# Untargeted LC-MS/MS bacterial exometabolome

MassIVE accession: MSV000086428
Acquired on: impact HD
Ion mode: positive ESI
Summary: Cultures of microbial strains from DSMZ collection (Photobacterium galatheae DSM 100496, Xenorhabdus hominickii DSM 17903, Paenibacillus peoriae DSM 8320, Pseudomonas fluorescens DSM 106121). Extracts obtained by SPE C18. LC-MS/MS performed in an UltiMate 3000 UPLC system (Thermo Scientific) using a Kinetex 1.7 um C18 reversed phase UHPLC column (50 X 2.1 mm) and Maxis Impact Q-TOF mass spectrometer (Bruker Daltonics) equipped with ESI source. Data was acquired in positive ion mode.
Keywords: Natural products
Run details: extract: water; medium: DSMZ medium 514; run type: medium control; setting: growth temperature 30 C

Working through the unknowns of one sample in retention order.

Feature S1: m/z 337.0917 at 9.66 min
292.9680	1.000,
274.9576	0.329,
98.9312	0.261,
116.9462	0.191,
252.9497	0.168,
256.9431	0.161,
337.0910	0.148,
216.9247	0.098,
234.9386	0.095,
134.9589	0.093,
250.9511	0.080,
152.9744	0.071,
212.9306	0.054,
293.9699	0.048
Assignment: Reads as metal adduct ion. Confidence 0.56.

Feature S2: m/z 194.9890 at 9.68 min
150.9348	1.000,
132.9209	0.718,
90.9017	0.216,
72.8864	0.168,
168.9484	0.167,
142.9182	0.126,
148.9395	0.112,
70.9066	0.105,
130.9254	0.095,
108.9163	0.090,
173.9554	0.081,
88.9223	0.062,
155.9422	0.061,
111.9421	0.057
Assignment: Reads as inorganic or metal-containing ion. Confidence 0.80.

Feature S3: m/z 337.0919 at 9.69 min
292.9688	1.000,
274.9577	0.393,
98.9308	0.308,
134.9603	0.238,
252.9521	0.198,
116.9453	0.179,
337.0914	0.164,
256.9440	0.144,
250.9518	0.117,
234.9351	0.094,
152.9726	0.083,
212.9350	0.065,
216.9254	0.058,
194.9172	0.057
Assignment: Reads as metal adduct ion. Confidence 0.56.

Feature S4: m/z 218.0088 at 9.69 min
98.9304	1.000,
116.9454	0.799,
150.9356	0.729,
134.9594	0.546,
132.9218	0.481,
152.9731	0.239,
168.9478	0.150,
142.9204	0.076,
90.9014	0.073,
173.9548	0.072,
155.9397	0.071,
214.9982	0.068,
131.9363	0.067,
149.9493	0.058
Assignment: Reads as inorganic or metal-containing ion. Confidence 0.80.

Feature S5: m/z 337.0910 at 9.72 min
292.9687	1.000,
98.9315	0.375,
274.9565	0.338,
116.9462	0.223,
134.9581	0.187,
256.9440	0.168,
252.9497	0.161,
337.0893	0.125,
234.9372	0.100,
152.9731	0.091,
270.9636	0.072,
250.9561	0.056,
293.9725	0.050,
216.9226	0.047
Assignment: Reads as metal adduct ion. Confidence 0.56.

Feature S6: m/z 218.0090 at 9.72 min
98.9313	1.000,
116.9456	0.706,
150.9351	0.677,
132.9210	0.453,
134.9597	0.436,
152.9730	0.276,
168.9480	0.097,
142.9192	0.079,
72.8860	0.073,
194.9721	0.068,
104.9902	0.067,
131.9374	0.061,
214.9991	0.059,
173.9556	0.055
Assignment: Reads as inorganic or metal-containing ion. Confidence 0.80.

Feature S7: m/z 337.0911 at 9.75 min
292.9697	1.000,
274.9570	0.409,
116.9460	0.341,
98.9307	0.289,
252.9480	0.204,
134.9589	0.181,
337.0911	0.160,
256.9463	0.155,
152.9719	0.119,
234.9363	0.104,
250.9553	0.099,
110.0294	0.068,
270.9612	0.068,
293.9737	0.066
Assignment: Reads as metal adduct ion. Confidence 0.56.

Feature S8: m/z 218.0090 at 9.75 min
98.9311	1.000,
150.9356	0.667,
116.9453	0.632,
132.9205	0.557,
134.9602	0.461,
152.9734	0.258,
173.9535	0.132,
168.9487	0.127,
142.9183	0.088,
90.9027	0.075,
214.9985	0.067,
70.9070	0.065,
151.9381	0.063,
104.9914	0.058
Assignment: Reads as inorganic or metal-containing ion. Confidence 0.80.

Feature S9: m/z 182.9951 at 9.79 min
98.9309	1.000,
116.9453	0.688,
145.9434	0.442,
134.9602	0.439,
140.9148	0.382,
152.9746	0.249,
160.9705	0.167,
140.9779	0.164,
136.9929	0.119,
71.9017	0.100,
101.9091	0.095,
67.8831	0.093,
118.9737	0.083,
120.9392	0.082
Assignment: Reads as inorganic or metal-containing ion. Confidence 0.80.

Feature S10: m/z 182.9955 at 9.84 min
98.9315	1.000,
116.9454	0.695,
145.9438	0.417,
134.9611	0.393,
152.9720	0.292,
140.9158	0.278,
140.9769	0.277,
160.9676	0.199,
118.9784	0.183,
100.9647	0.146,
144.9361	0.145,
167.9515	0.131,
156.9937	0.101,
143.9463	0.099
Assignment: Reads as inorganic or metal-containing ion. Confidence 0.80.

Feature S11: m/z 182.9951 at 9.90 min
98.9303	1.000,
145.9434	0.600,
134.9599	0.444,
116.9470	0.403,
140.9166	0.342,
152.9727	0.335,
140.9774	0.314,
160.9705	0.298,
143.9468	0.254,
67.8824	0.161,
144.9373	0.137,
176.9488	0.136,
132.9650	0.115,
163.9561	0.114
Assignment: Reads as inorganic or metal-containing ion. Confidence 0.80.

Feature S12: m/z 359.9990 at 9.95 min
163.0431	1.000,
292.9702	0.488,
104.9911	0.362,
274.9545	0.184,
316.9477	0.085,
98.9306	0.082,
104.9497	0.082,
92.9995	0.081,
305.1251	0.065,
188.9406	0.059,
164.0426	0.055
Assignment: Reads as inorganic or metal-containing ion. A better scan would help confirm this. Confidence 0.78.

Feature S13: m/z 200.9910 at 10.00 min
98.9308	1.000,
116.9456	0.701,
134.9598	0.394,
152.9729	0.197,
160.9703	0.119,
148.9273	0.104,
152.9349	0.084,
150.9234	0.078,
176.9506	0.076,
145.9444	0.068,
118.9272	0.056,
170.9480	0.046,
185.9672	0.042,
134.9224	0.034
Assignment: Reads as inorganic or metal-containing ion. Confidence 0.80.

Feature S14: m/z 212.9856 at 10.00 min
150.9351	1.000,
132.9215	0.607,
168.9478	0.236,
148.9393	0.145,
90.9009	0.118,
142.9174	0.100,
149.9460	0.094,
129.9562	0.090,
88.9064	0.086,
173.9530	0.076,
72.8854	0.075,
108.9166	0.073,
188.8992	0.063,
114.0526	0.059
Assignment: Reads as inorganic or metal-containing ion. Confidence 0.80.

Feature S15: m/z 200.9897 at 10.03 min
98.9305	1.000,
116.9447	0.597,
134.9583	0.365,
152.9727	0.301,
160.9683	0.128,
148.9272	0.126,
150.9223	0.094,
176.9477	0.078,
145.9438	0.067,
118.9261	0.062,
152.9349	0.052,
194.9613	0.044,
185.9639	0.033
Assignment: Reads as inorganic or metal-containing ion. Confidence 0.80.

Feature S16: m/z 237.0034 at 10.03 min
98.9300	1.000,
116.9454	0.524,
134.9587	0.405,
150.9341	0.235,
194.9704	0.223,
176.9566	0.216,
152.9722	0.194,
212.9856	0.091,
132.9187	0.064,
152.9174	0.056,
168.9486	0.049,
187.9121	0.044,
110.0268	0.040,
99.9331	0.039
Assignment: Reads as inorganic or metal-containing ion. Confidence 0.80.
